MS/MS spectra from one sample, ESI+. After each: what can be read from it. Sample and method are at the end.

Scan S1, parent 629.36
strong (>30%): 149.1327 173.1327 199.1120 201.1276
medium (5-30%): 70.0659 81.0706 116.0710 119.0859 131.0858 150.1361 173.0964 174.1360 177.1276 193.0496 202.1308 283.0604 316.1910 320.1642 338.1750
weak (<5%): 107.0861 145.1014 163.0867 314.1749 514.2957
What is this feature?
Fragments with one fitting formula: 149.1327 C11H17+, 131.0858 C10H11+, 119.0859 C9H11+, 116.0710 C5H10NO2+, 81.0706 C6H9+, 70.0659 C4H8N+. Elutes at 33.3 min.

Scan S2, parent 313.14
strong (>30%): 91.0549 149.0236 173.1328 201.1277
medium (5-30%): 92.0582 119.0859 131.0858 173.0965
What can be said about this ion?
Fragments with one fitting formula: 131.0858 C10H11+, 119.0859 C9H11+, 91.0549 C7H7+. Often a marker: 91.0549 (benzyl or tropylium); isomers are possible. Elutes at 33.2 min.

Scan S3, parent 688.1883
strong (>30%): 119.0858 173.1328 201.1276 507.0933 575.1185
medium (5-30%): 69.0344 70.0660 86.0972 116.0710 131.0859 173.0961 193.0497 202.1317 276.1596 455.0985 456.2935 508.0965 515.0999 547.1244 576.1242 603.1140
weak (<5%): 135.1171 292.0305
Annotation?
Fragments with one fitting formula: 131.0859 C10H11+, 119.0858 C9H11+, 116.0710 C5H10NO2+, 86.0972 C5H12N+, 70.0660 C4H8N+, 69.0344 C4H5O+. Elutes at 33.2 min.

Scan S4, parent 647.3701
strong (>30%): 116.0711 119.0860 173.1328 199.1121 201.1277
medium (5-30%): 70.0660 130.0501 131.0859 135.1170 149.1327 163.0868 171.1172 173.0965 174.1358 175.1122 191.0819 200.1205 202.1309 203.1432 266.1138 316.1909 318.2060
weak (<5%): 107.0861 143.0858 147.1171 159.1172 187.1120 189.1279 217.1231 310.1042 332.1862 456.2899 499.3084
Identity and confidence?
Fragments with one fitting formula: 171.1172 C13H15+, 149.1327 C11H17+, 131.0859 C10H11+, 130.0501 C5H8NO3+, 119.0860 C9H11+, 116.0711 C5H10NO2+, 70.0660 C4H8N+. Often a marker: 70.0660 (proline immonium); isomers are possible. Elutes at 33.2 min.

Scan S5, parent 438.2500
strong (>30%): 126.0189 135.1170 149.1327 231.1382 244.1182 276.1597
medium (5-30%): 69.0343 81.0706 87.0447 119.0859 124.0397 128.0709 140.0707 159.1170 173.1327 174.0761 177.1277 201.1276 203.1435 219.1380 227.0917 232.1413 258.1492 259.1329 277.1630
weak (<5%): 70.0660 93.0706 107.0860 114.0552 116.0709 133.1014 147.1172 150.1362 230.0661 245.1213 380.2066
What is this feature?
Fragments with one fitting formula: 159.1170 C12H15+, 149.1327 C11H17+, 126.0189 C5H4NO3+, 124.0397 C6H6NO2+, 119.0859 C9H11+, 87.0447 C4H7O2+, 81.0706 C6H9+, 69.0343 C4H5O+. Elutes at 33.3 min.

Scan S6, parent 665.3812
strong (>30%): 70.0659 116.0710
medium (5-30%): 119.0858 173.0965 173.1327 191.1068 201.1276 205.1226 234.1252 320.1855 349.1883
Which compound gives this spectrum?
Fragments with one fitting formula: 119.0858 C9H11+, 116.0710 C5H10NO2+, 70.0659 C4H8N+. Often a marker: 70.0659 (proline immonium); isomers are possible. Elutes at 33.4 min.

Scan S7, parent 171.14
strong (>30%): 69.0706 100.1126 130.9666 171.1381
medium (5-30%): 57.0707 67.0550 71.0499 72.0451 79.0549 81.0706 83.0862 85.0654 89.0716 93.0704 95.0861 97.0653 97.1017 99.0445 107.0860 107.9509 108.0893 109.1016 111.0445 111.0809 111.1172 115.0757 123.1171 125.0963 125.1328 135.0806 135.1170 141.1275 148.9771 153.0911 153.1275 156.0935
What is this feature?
Fragments with one fitting formula: 125.1328 C9H17+, 123.1171 C9H15+, 115.0757 C6H11O2+, 111.1172 C8H15+, 111.0809 C7H11O+, 109.1016 C8H13+, 99.0445 C5H7O2+, 97.1017 C7H13+, 97.0653 C6H9O+, 95.0861 C7H11+, 85.0654 C5H9O+, 83.0862 C6H11+, 81.0706 C6H9+, 71.0499 C4H7O+, 69.0706 C5H9+, 67.0550 C5H7+, 57.0707 C4H9+. Elutes at 33.4 min.

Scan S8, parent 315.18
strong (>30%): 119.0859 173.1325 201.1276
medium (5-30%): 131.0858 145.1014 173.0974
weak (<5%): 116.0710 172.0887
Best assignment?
Fragments with one fitting formula: 119.0859 C9H11+. Elutes at 33.3 min.

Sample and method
Species: Aspergillus aculeatus
Instrument: Q Exactive
Title: FAC-MS A terreus
Tags: FAC-MS
